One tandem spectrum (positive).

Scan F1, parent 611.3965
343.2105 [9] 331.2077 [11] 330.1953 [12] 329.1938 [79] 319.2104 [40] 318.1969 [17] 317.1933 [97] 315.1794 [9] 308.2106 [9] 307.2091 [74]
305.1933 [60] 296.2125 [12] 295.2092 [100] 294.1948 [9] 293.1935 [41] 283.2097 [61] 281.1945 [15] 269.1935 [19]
No confident match or formula. It comes off at 4.4 min.

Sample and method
Source given for the study: environmental samples
MS platform: Q Exactive
Preparation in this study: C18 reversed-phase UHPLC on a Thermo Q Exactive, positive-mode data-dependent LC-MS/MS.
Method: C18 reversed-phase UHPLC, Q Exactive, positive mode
Title: EMP 500 Metabolomics
